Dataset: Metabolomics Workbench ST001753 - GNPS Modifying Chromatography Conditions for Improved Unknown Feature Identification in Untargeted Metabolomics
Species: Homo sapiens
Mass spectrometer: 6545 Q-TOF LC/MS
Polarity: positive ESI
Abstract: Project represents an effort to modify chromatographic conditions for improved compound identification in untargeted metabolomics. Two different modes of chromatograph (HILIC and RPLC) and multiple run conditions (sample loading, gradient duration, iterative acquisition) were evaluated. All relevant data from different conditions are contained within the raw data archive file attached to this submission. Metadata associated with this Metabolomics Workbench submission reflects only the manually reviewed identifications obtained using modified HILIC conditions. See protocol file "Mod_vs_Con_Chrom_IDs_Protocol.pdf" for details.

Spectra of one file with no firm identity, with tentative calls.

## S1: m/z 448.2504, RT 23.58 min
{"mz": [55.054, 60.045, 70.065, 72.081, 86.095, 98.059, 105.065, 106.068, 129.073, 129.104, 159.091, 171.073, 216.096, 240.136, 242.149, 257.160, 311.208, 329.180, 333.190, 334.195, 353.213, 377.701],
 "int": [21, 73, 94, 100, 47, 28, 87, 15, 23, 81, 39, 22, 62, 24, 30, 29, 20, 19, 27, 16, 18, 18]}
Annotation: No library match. Formula: undetermined. By mass alone: 159.091 C10H11N2+, 105.065 C3H9N2O2+, 72.081 C4H10N+, 70.065 C4H8N+, 60.045 C2H6NO+, 55.054 C4H7+. Possible markers: 159.091 (tryptophan immonium), 70.065 (proline immonium).

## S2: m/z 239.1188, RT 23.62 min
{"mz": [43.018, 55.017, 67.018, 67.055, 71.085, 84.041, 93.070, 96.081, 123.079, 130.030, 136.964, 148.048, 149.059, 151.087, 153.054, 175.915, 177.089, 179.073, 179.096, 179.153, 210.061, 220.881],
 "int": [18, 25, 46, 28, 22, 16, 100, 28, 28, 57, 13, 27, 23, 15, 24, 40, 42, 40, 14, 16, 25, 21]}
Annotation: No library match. Formula: undetermined. Neutral losses: C2H4O2 to 179.096. By mass alone: 93.070 C7H9+, 71.085 C5H11+, 67.055 C5H7+, 55.017 C3H3O+, 43.018 C2H3O+.

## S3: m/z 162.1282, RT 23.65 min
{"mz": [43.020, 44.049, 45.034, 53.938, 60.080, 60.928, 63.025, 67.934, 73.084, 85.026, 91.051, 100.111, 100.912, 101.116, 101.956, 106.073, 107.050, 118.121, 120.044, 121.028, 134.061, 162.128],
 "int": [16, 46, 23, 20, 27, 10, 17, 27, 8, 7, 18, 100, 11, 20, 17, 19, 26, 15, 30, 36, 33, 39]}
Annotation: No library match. Formula: undetermined. By mass alone: 60.080 C3H10N+, 44.049 C2H6N+.

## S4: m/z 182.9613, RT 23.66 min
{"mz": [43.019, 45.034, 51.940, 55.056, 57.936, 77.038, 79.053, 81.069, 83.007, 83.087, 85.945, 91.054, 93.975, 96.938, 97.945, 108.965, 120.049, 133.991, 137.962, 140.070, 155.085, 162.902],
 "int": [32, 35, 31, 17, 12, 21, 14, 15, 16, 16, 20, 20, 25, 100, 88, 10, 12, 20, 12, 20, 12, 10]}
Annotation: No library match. Formula: undetermined.

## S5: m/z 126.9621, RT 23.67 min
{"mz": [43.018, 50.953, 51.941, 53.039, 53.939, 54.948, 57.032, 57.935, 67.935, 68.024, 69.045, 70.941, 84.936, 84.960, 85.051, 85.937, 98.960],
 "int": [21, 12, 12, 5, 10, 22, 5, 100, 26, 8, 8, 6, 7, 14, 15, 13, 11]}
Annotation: Reads as inorganic or metal-containing ion.

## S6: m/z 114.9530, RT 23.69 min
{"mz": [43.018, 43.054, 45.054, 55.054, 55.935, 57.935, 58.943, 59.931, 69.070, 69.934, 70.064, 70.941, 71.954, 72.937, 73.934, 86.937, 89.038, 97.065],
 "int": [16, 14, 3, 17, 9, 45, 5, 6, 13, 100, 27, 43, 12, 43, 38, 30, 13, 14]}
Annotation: Reads as inorganic or metal-containing ion.

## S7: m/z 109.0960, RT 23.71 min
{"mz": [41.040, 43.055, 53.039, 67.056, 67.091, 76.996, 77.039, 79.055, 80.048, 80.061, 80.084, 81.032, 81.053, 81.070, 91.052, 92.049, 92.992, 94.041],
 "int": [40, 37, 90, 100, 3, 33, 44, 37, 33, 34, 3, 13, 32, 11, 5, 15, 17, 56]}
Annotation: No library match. Formula: undetermined.

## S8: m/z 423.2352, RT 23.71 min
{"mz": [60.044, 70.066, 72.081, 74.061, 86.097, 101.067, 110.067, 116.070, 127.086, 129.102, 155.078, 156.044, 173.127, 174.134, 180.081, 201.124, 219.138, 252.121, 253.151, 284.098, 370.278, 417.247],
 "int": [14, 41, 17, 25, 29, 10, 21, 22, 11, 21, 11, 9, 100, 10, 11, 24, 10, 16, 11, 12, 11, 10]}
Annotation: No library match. Formula: undetermined. By mass alone: 116.070 C5H10NO2+, 86.097 C5H12N+, 74.061 C3H8NO+, 72.081 C4H10N+, 70.066 C4H8N+, 60.044 C2H6NO+. Possible markers: 86.097 (leucine or isoleucine immonium), 70.066 (proline immonium).

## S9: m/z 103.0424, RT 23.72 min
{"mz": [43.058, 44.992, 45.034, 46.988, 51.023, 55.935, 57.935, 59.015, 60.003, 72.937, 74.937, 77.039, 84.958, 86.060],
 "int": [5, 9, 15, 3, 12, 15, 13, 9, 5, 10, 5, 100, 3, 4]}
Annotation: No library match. Formula: undetermined.

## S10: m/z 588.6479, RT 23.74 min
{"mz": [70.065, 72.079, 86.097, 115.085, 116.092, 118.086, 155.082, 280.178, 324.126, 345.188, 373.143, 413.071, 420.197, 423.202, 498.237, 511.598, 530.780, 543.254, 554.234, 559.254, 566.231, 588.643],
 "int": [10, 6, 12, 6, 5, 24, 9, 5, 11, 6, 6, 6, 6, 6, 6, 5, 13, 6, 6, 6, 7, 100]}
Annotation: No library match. Formula: undetermined. By mass alone: 118.086 C5H12NO2+, 86.097 C5H12N+, 70.065 C4H8N+. Possible markers: 86.097 (leucine or isoleucine immonium), 70.065 (proline immonium).

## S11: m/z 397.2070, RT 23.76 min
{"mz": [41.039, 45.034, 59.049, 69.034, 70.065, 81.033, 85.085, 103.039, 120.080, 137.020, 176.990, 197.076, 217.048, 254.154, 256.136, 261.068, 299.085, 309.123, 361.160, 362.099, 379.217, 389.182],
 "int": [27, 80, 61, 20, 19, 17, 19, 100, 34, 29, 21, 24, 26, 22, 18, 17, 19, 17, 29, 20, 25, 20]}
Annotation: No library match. Formula: undetermined. By mass alone: 103.039 C4H7O3+, 70.065 C4H8N+, 69.034 C4H5O+, 59.049 C3H7O+, 45.034 C2H5O+, 41.039 C3H5+. Possible markers: 70.065 (proline immonium).

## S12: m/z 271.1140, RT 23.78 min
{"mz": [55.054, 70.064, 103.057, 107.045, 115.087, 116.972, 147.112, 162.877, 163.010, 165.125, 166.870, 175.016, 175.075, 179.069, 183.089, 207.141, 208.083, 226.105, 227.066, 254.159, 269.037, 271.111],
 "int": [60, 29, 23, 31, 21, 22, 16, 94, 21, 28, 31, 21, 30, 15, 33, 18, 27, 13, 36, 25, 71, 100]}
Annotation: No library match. Formula: undetermined. By mass alone: 147.112 C6H15N2O2+, 55.054 C4H7+.

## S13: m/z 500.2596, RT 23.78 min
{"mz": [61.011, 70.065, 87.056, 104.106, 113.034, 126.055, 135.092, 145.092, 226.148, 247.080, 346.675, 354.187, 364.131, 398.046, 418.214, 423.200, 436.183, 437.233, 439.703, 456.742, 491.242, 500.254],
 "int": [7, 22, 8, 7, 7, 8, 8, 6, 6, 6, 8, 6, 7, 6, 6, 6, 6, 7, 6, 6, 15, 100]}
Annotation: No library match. Formula: undetermined. By mass alone: 87.056 C3H7N2O+, 70.065 C4H8N+. Possible markers: 70.065 (proline immonium).

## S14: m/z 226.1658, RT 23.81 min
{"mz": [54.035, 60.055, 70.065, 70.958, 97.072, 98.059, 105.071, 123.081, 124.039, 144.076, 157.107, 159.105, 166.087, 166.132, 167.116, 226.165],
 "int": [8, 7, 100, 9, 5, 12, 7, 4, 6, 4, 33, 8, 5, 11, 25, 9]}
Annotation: Ion formula probably C10H20N5O+.
Fragment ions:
  226.165: C10H20N5O+ (precursor)
  167.116: C7H13N5+•
  70.065: C4H8N+ (C6H12N4O lost)
  54.035: C3H4N+ (C7H16N4O lost)

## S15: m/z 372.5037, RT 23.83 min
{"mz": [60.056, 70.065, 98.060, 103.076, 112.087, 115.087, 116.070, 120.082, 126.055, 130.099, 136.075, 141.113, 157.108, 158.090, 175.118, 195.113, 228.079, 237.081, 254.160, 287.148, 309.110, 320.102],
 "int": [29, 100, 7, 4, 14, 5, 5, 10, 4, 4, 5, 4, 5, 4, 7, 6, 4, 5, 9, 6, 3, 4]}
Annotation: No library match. Formula: undetermined. By mass alone: 120.082 C8H10N+, 116.070 C5H10NO2+, 70.065 C4H8N+. Possible markers: 70.065 (proline immonium).

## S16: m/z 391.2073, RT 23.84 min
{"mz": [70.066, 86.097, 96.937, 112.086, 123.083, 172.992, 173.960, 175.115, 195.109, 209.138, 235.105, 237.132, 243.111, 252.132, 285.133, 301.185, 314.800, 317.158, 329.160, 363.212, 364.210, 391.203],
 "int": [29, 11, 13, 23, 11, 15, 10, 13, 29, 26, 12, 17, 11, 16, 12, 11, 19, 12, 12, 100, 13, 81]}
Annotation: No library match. Formula: undetermined. Neutral losses: CO to 363.212. By mass alone: 86.097 C5H12N+, 70.066 C4H8N+. Possible markers: 70.066 (proline immonium).

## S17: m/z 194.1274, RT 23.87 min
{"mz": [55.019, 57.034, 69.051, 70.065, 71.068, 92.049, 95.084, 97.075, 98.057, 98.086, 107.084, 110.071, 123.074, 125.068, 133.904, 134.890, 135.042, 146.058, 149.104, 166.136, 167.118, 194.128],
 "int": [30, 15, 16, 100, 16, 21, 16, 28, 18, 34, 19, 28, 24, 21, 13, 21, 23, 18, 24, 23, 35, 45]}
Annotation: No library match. Formula: undetermined. By mass alone: 97.075 C5H9N2+, 92.049 C6H6N+, 70.065 C4H8N+, 57.034 C3H5O+, 55.019 C3H3O+. Possible markers: 70.065 (proline immonium).

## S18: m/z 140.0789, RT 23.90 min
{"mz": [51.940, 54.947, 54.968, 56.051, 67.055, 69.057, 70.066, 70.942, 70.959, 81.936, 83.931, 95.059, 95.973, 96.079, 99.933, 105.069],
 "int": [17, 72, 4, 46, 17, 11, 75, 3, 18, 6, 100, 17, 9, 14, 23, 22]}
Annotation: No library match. Formula: undetermined. By mass alone: 56.051 C3H6N+.

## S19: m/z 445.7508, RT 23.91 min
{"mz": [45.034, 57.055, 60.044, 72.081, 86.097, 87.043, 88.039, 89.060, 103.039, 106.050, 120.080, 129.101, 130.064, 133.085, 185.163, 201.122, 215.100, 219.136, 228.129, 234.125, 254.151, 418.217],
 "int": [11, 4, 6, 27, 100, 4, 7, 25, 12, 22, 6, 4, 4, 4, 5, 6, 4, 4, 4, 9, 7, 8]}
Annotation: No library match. Formula: undetermined. By mass alone: 120.080 C8H10N+, 106.050 C3H8NO3+, 103.039 C4H7O3+, 89.060 C4H9O2+, 88.039 C3H6NO2+, 86.097 C5H12N+, 72.081 C4H10N+, 60.044 C2H6NO+, 45.034 C2H5O+. Possible markers: 89.060 (polyethylene glycol unit), 86.097 (leucine or isoleucine immonium).

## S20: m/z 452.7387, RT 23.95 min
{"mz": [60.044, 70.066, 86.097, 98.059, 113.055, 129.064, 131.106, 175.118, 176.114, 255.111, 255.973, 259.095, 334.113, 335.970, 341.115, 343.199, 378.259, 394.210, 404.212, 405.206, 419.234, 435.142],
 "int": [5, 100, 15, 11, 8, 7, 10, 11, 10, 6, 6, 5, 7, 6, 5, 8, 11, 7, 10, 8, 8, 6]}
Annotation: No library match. Formula: undetermined. By mass alone: 86.097 C5H12N+, 70.066 C4H8N+, 60.044 C2H6NO+. Possible markers: 70.066 (proline immonium).

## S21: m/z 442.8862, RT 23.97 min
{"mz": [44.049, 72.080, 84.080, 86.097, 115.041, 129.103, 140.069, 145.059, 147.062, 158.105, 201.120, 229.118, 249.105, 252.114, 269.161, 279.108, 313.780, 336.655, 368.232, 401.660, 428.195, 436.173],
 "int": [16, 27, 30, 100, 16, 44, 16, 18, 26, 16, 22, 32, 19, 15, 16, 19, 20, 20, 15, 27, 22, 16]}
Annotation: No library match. Formula: undetermined. By mass alone: 129.103 C6H13N2O+, 86.097 C5H12N+, 84.080 C5H10N+, 72.080 C4H10N+, 44.049 C2H6N+. Possible markers: 86.097 (leucine or isoleucine immonium), 84.080 (lysine or pipecolate immonium).

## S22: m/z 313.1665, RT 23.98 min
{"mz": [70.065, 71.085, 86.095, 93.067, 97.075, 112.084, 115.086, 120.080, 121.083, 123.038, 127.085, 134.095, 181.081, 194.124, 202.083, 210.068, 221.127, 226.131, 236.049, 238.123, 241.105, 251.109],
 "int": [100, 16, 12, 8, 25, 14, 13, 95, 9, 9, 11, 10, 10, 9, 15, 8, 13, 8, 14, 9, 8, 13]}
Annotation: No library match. Tentative formulas, best first: C17H21N4O2+ 0.31; C15H26N2O3P+ 0.25. By mass alone: 120.080 C8H10N+, 115.086 C5H11N2O+, 86.095 C5H12N+, 71.085 C5H11+, 70.065 C4H8N+. Possible markers: 120.080 (phenylalanine immonium), 70.065 (proline immonium).
